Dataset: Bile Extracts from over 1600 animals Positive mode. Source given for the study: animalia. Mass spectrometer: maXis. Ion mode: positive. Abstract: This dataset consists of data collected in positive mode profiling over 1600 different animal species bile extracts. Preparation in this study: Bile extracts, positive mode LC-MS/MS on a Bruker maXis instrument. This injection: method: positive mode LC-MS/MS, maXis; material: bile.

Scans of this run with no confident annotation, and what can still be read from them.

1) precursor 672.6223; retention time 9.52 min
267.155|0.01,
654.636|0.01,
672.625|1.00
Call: Composition C42H83NNaO3+; not identified further. This ion alone may not settle the call.

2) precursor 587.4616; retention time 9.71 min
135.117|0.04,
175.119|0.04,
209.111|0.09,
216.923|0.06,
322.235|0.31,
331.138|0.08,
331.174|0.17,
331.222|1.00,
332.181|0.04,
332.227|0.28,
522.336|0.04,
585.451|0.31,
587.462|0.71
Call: Tentative composition C35H64NaO5+. A better scan would help confirm this.

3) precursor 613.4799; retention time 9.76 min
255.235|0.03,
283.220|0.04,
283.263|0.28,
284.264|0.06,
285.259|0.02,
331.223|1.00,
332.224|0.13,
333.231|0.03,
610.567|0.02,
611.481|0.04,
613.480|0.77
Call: Tentative composition C37H66NaO5+. This ion alone may not settle the call. (p = 0.72).
Fragment ions: 283.263: C18H35O2+; 613.480: C37H66NaO5+ precursor

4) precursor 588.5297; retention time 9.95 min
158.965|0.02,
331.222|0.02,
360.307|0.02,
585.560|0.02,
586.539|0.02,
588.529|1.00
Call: Tentative composition C38H70NO3+. A better scan would help confirm this.

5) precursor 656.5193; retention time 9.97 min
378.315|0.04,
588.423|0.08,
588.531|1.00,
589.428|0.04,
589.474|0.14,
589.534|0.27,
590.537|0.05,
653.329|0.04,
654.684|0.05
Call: Reads as inorganic or metal-containing ion. A better scan would help confirm this. (p = 0.64)

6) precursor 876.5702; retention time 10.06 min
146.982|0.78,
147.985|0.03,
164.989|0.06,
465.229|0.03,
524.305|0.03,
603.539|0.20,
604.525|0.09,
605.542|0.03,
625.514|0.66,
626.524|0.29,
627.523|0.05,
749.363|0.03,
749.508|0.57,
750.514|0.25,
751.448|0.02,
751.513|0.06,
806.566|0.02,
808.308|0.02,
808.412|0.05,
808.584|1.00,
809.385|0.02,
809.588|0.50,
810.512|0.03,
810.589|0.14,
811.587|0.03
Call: Tentative composition C47H84NNaO10P+. This ion alone may not settle the call. (p = 0.65).
Fragment ions: 146.982: C2H5NaO4P+; 603.539: C39H71O4+

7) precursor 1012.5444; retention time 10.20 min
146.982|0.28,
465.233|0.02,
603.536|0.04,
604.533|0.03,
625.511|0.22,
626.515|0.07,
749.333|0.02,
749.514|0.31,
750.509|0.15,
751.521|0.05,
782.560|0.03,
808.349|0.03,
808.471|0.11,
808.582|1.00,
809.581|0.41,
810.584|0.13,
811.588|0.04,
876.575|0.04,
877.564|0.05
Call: C53H84NNaO14P+; most likely C53H84NO14P as [M+Na]+. No structure assigned. A better scan would help confirm this. (p = 0.78).
Candidates for C53H84NO14P [M+Na]+, with the chance of each: Ridaforolimus, COC1CC2CCC(C)C(O)(O2)C(=O)C(=O)N2CCCCC2C(=O)OC(C(C)CC2CCC(OP(C)(C)=O)C(OC)C2)CC(=O)C(C)C=C(C)C(O)C(OC)C(=O)C(C)CC(C)C=CC=CC=C1C: 0.34; COC1CC2CCC(C)C(O)(O2)C(=O)C(=O)N2CCCCC2C(=O)OC(C(C)CC2CCC(OP(C)(C)=O)C(OC)C2)CC(=O)C(C)=CC(C)C(O)C(OC)C(=O)C(C)CC(C)C=CC=CC=C1C: 0.05; COC1CC2CCC(C)C(O)(O2)C(=O)C(=O)N2CCCCC2C(=O)OC(CCCC2CCC(OP(C)(C)=O)C(OC)C2)CC(=O)C(C)C=C(C)C(O)C(OC)C(=O)C(C)CC(C)C=CC=CC=C1C: 0.04; COC1CC2CCC(C)C(O)(O2)C(=O)C(=O)N2CCCCC2C(=O)OC(C(C)CCOC2CCC(OP(C)(C)=O)CC2)CC(=O)C(C)C=C(C)C(O)C(OC)C(=O)C(C)CC(C)C=CC=CC=C1C: 0.04; other: 0.53
Fragment ions: 146.982: C2H5NaO4P+

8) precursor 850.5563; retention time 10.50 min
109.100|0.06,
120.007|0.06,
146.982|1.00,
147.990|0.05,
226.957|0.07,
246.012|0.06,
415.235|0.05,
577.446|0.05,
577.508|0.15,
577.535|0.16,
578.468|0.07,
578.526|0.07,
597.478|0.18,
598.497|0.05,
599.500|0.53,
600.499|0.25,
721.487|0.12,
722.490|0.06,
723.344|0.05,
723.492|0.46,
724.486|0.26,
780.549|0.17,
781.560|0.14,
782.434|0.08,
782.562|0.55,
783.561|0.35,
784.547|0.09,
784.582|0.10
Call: Tentative composition C45H82NNaO10P+. This ion alone may not settle the call. (p = 0.56)
